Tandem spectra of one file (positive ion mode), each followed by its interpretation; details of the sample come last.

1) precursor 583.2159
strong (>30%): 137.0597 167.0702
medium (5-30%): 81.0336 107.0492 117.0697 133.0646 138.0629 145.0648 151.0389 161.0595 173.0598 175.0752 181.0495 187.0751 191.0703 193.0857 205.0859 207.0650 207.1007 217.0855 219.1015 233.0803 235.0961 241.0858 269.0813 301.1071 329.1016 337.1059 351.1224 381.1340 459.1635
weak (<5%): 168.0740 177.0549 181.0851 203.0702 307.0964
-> C31H35O11+; most likely C31H34O11 as [M+H]+. No structure assigned. (p = 0.85). It comes off at 4.2 min.
Peak formulas, by exact mass: 81.0336 = C5H5O+ | 107.0492 = C7H7O+ | 117.0697 = C9H9+ | 133.0646 = C9H9O+ | 137.0597 = C8H9O2+ | 145.0648 = C10H9O+ | 151.0389 = C8H7O3+ | 161.0595 = C10H9O2+ | 167.0702 = C9H11O3+ | 173.0598 = C11H9O2+ | 175.0752 = C11H11O2+ | 177.0549 = C10H9O3+ | 181.0495 = C9H9O4+ | 181.0851 = C10H13O3+ | 187.0751 = C12H11O2+ | 191.0703 = C11H11O3+ | 193.0857 = C11H13O3+ | 203.0702 = C12H11O3+ | 205.0859 = C12H13O3+ | 207.0650 = C11H11O4+ | 207.1007 = C12H15O3+ | 217.0855 = C13H13O3+ | 219.1015 = C13H15O3+ | 233.0803 = C13H13O4+ | 235.0961 = C13H15O4+ | 241.0858 = C15H13O3+ | 269.0813 = C16H13O4+ | 301.1071 = C17H17O5+ | 307.0964 = C19H15O4+ | 329.1016 = C18H17O6+ | 337.1059 = C20H17O5+ | 351.1224 = C21H19O5+ | 381.1340 = C22H21O6+ | 459.1635 = C24H27O9+

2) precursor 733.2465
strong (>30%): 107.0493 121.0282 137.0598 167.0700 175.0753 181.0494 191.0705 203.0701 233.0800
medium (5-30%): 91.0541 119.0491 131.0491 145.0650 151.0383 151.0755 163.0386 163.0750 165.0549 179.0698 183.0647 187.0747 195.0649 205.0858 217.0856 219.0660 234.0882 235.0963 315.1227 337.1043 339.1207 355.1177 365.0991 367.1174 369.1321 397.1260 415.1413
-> By mass alone: 151.0755 C9H11O2+, 137.0598 C8H9O2+, 107.0493 C7H7O+, 91.0541 C7H7+. It comes off at 4.2 min.

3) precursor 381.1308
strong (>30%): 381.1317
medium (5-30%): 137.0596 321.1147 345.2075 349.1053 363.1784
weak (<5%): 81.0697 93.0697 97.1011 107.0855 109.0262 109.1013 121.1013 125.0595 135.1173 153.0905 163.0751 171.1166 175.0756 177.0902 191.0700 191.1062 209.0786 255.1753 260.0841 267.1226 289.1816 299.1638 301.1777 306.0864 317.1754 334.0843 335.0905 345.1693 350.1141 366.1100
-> Tentative composition C22H21O6+. A better scan would help confirm this. (p = 0.60). It comes off at 4.2 min.
Peak formulas, by exact mass: 81.0697 = C6H9+ | 93.0697 = C7H9+ | 97.1011 = C7H13+ | 107.0855 = C8H11+ | 109.1013 = C8H13+ | 121.1013 = C9H13+ | 125.0595 = C7H9O2+ | 135.1173 = C10H15+ | 137.0596 = C8H9O2+ | 153.0905 = C9H13O2+ | 163.0751 = C10H11O2+ | 171.1166 = C13H15+ | 175.0756 = C11H11O2+ | 177.0902 = C11H13O2+ | 191.0700 = C11H11O3+ | 191.1062 = C12H15O2+ | 260.0841 = C18H12O2+• | 334.0843 = C20H14O5+• | 335.0905 = C20H15O5+ | 350.1141 = C21H18O5+• | 366.1100 = C21H18O6+• | 381.1317 = C22H21O6+ precursor

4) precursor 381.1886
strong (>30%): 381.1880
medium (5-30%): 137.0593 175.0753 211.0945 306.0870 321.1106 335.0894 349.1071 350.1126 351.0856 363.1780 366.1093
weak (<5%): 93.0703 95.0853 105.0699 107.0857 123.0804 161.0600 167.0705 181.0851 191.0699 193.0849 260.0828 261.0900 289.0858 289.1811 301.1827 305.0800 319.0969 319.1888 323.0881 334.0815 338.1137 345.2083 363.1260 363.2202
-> Losses from the precursor: H2O to 363.1780. By mass alone: 167.0705 C9H11O3+, 123.0804 C8H11O+, 107.0857 C8H11+, 105.0699 C8H9+, 95.0853 C7H11+, 93.0703 C7H9+. It comes off at 4.3 min.

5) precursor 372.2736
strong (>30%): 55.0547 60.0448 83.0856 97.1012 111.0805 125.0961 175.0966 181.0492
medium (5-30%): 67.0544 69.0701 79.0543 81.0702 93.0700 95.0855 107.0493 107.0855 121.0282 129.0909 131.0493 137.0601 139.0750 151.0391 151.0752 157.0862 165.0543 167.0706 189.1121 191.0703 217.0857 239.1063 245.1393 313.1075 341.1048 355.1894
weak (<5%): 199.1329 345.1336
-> Tentative composition C20H38NO5+. (p = 0.78). It comes off at 4.1 min.
Peak formulas, by exact mass: 55.0547 = C4H7+ | 67.0544 = C5H7+ | 69.0701 = C5H9+ | 79.0543 = C6H7+ | 81.0702 = C6H9+ | 83.0856 = C6H11+ | 93.0700 = C7H9+ | 95.0855 = C7H11+ | 97.1012 = C7H13+ | 107.0493 = C7H7O+ | 107.0855 = C8H11+ | 111.0805 = C7H11O+ | 121.0282 = C7H5O2+ | 125.0961 = C8H13O+ | 129.0909 = C7H13O2+ | 131.0493 = C9H7O+ | 137.0601 = C8H9O2+ | 139.0750 = C8H11O2+ | 151.0391 = C8H7O3+ | 151.0752 = C9H11O2+ | 157.0862 = C8H13O3+ | 165.0543 = C9H9O3+ | 167.0706 = C9H11O3+ | 175.0966 = C8H15O4+ | 181.0492 = C9H9O4+ | 189.1121 = C9H17O4+ | 191.0703 = C11H11O3+ | 199.1329 = C11H19O3+

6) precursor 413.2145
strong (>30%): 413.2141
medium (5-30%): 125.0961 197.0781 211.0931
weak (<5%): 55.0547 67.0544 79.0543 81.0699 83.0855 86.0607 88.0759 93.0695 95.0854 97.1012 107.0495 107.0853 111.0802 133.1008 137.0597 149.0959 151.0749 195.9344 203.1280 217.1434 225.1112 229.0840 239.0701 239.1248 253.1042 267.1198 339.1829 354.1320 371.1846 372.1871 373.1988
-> C19H34NaO8+; most likely C19H34O8 as [M+Na]+. No structure assigned. (p = 0.75). It comes off at 4.1 min.
Peak formulas, by exact mass: 55.0547 = C4H7+ | 67.0544 = C5H7+ | 79.0543 = C6H7+ | 81.0699 = C6H9+ | 83.0855 = C6H11+ | 93.0695 = C7H9+ | 95.0854 = C7H11+ | 97.1012 = C7H13+ | 107.0495 = C7H7O+ | 107.0853 = C8H11+ | 111.0802 = C7H11O+ | 125.0961 = C8H13O+ | 133.1008 = C10H13+ | 137.0597 = C8H9O2+ | 149.0959 = C10H13O+ | 151.0749 = C9H11O2+ | 197.0781 = C8H14NaO4+ | 203.1280 = C10H19O4+ | 211.0931 = C9H16NaO4+ | 217.1434 = C11H21O4+ | 225.1112 = C12H17O4+ | 239.1248 = C11H20NaO4+ | 253.1042 = C11H18NaO5+ | 267.1198 = C12H20NaO5+ | 413.2141 = C19H34NaO8+ precursor

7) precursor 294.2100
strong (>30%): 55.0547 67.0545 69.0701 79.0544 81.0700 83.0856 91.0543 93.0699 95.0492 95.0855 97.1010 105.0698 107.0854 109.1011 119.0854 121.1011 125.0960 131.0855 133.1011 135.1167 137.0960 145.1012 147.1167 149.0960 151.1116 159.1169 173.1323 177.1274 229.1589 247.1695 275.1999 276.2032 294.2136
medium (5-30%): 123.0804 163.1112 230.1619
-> By mass alone: 93.0699 C7H9+, 91.0543 C7H7+, 83.0856 C6H11+, 81.0700 C6H9+, 79.0544 C6H7+, 69.0701 C5H9+, 67.0545 C5H7+, 55.0547 C4H7+. Often a marker: 91.0543 (benzyl or tropylium); isomers are possible. It comes off at 4.2 min.

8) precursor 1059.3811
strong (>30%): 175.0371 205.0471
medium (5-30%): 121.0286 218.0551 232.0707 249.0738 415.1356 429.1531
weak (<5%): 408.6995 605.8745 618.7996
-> Tentative composition C53H64NaO21+. (p = 0.58). It comes off at 4.3 min.
Peak formulas, by exact mass: 121.0286 = C7H5O2+ | 175.0371 = C8H8NaO3+ | 205.0471 = C9H10NaO4+ | 218.0551 = C10H11NaO4+• | 249.0738 = C11H14NaO5+ | 415.1356 = C20H24NaO8+

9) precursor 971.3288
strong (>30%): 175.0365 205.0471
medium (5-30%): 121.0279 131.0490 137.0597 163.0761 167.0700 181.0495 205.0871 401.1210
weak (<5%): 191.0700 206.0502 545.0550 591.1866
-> C49H56NaO19+; most likely C49H56O19 as [M+Na]+. No structure assigned. Class: Furanoid lignans. (p = 0.80). It comes off at 4.2 min.
Possible structures for C49H56O19 [M+Na]+ (probability): COc1cc(C(O)C(CO)Oc2ccc(C(O)C(CO)Oc3c(OC)cc(C4OCC(C(O)c5cc(OC)c(O)c(OC)c5)C4COC(=O)c4ccc(O)cc4)cc3OC)cc2OC)ccc1O (in silico): 17% | other: 83%
Peak formulas, by exact mass: 121.0279 = C7H5O2+ | 131.0490 = C9H7O+ | 137.0597 = C8H9O2+ | 163.0761 = C10H11O2+ | 167.0700 = C9H11O3+ | 175.0365 = C8H8NaO3+ | 181.0495 = C9H9O4+ | 191.0700 = C11H11O3+ | 205.0471 = C9H10NaO4+ | 401.1210 = C19H22NaO8+ | 591.1866 = C32H31O11+

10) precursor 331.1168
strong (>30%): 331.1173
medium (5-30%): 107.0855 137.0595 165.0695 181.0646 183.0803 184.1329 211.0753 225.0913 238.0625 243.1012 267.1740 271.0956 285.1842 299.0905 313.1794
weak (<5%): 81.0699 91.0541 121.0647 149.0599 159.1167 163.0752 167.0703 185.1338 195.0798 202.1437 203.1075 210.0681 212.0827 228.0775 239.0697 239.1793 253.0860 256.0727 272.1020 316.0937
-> Losses from the precursor: CH4O to 299.0905, C2H4O2 to 271.0956. By mass alone: 167.0703 C9H11O3+, 159.1167 C12H15+, 121.0647 C8H9O+, 107.0855 C8H11+, 91.0541 C7H7+, 81.0699 C6H9+. Often a marker: 91.0541 (benzyl or tropylium); isomers are possible. It comes off at 4.2 min.

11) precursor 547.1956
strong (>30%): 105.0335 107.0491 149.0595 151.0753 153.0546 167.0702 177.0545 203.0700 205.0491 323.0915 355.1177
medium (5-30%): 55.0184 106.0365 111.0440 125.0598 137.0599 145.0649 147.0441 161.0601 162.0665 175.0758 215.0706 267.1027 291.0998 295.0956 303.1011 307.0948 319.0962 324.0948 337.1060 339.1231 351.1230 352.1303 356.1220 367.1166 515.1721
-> Tentative composition C31H31O9+. Another ion of the same compound would help confirm this. (p = 0.80). It comes off at 4.1 min.
Peak formulas, by exact mass: 55.0184 = C3H3O+ | 105.0335 = C7H5O+ | 107.0491 = C7H7O+ | 111.0440 = C6H7O2+ | 125.0598 = C7H9O2+ | 137.0599 = C8H9O2+ | 145.0649 = C10H9O+ | 147.0441 = C9H7O2+ | 149.0595 = C9H9O2+ | 151.0753 = C9H11O2+ | 153.0546 = C8H9O3+ | 161.0601 = C10H9O2+ | 167.0702 = C9H11O3+ | 175.0758 = C11H11O2+ | 177.0545 = C10H9O3+ | 203.0700 = C12H11O3+ | 205.0491 = C11H9O4+ | 215.0706 = C13H11O3+ | 295.0956 = C18H15O4+ | 303.1011 = C20H15O3+ | 319.0962 = C20H15O4+ | 323.0915 = C19H15O5+ | 337.1060 = C20H17O5+ | 339.1231 = C20H19O5+ | 351.1230 = C21H19O5+ | 352.1303 = C21H20O5+• | 355.1177 = C20H19O6+ | 367.1166 = C21H19O6+

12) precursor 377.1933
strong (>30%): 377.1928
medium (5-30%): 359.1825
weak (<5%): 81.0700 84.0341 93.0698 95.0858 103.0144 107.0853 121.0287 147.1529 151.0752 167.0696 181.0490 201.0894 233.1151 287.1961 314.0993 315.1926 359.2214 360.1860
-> Tentative composition C19H30NaO6+. (p = 0.87). It comes off at 4.3 min.
Peak formulas, by exact mass: 81.0700 = C6H9+ | 93.0698 = C7H9+ | 95.0858 = C7H11+ | 103.0144 = C5H4NaO+ | 107.0853 = C8H11+ | 121.0287 = C7H5O2+ | 151.0752 = C9H11O2+ | 167.0696 = C9H11O3+ | 181.0490 = C9H9O4+ | 201.0894 = C11H14NaO2+ | 233.1151 = C12H18NaO3+ | 315.1926 = C18H28NaO3+ | 359.1825 = C19H28NaO5+ | 377.1928 = C19H30NaO6+ precursor

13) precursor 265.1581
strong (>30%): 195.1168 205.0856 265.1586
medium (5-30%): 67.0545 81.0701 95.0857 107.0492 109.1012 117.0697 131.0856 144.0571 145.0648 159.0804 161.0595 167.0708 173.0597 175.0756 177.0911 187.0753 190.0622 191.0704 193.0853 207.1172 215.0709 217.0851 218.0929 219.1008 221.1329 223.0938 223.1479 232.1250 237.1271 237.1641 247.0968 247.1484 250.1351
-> Tentative composition C19H21O+. (p = 0.81). It comes off at 4.3 min.
Peak formulas, by exact mass: 67.0545 = C5H7+ | 81.0701 = C6H9+ | 95.0857 = C7H11+ | 107.0492 = C7H7O+ | 109.1012 = C8H13+ | 117.0697 = C9H9+ | 131.0856 = C10H11+ | 144.0571 = C10H8O+• | 145.0648 = C10H9O+ | 159.0804 = C11H11O+ | 195.1168 = C15H15+ | 207.1172 = C16H15+ | 221.1329 = C17H17+ | 223.1479 = C17H19+ | 232.1250 = C18H16+• | 237.1271 = C17H17O+ | 237.1641 = C18H21+ | 247.1484 = C19H19+ | 250.1351 = C18H18O+• | 265.1586 = C19H21O+ precursor

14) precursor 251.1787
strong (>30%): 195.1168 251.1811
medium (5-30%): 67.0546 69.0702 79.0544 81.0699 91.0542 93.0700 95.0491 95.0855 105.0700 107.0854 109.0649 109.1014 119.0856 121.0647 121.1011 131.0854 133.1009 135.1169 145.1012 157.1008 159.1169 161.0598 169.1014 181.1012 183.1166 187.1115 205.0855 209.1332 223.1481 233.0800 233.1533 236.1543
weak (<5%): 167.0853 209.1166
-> Losses from the precursor: C3H6 to 209.1332, C4H8 to 195.1168. By mass alone: 169.1014 C13H13+, 159.1169 C12H15+, 157.1008 C12H13+, 145.1012 C11H13+, 135.1169 C10H15+, 133.1009 C10H13+, 131.0854 C10H11+, 121.1011 C9H13+, 119.0856 C9H11+, 109.1014 C8H13+, 107.0854 C8H11+, 105.0700 C8H9+, 95.0855 C7H11+, 93.0700 C7H9+, 91.0542 C7H7+, 81.0699 C6H9+, 79.0544 C6H7+, 69.0702 C5H9+, 67.0546 C5H7+. It comes off at 4.2 min.

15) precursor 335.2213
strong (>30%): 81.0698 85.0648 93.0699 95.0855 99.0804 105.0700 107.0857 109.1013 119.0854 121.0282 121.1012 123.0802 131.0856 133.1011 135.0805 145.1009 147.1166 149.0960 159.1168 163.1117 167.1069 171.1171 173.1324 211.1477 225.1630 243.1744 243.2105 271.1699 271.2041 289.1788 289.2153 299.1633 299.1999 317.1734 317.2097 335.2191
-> C20H31O4+; most likely C20H30O4 as [M+H]+. No structure assigned. (p = 0.84). It comes off at 4.2 min.
Possible structures for C20H30O4 [M+H]+ (probability): CC1(O)C(=O)C23CCC4C(C)(C(=O)O)CCCC4(C)C2CCC1C3: 8% | CC1(C(=O)O)CCCC2(C)C3CCC4CC3(CCC12)CC4C(=O)O: 7% | C=C1C(O)C23CCC4C(C)(C(=O)O)CCCC4(C)C2CCC1(O)C3: 6% | 9,13-Epidioxy-8(14)-abieten-18-oic acid, CC(C)C12C=C3CCC4C(C)(C(=O)O)CCCC4(C)C3(CC1)OO2: 5% | C=CC1(C)CC(O)C2(CCC3C(C)(C(=O)O)CCCC3(C)C2=O)C1: 5% | other: 69%
Peak formulas, by exact mass: 81.0698 = C6H9+ | 85.0648 = C5H9O+ | 93.0699 = C7H9+ | 95.0855 = C7H11+ | 99.0804 = C6H11O+ | 105.0700 = C8H9+ | 107.0857 = C8H11+ | 109.1013 = C8H13+ | 119.0854 = C9H11+ | 121.0282 = C7H5O2+ | 121.1012 = C9H13+ | 123.0802 = C8H11O+ | 131.0856 = C10H11+ | 133.1011 = C10H13+ | 135.0805 = C9H11O+ | 145.1009 = C11H13+ | 147.1166 = C11H15+ | 149.0960 = C10H13O+ | 159.1168 = C12H15+ | 163.1117 = C11H15O+ | 167.1069 = C10H15O2+ | 171.1171 = C13H15+ | 173.1324 = C13H17+ | 225.1630 = C17H21+ | 243.1744 = C17H23O+ | 243.2105 = C18H27+ | 271.1699 = C18H23O2+ | 289.1788 = C18H25O3+ | 289.2153 = C19H29O2+ | 299.1999 = C20H27O2+ | 335.2191 = C20H31O4+ precursor

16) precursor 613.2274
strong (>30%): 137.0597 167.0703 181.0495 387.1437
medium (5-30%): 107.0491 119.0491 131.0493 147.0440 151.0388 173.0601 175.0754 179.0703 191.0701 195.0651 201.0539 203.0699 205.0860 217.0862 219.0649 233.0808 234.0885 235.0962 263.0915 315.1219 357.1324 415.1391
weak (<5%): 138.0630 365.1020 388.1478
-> C32H37O12+; most likely C32H36O12 as [M+H]+. No structure assigned. Class: Furanoid lignans. (p = 0.77). It comes off at 4.2 min.
Peak formulas, by exact mass: 107.0491 = C7H7O+ | 119.0491 = C8H7O+ | 131.0493 = C9H7O+ | 137.0597 = C8H9O2+ | 147.0440 = C9H7O2+ | 151.0388 = C8H7O3+ | 167.0703 = C9H11O3+ | 173.0601 = C11H9O2+ | 175.0754 = C11H11O2+ | 179.0703 = C10H11O3+ | 181.0495 = C9H9O4+ | 191.0701 = C11H11O3+ | 195.0651 = C10H11O4+ | 201.0539 = C12H9O3+ | 203.0699 = C12H11O3+ | 205.0860 = C12H13O3+ | 217.0862 = C13H13O3+ | 219.0649 = C12H11O4+ | 233.0808 = C13H13O4+ | 234.0885 = C13H14O4+• | 235.0962 = C13H15O4+ | 263.0915 = C14H15O5+ | 315.1219 = C18H19O5+ | 357.1324 = C20H21O6+ | 365.1020 = C21H17O6+ | 387.1437 = C21H23O7+ | 415.1391 = C22H23O8+

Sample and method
Instrument: Q Exactive
Preparation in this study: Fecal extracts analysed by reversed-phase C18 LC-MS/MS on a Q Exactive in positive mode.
Run details: run type: medium control
Project: ONR Primary - Rat - fecal
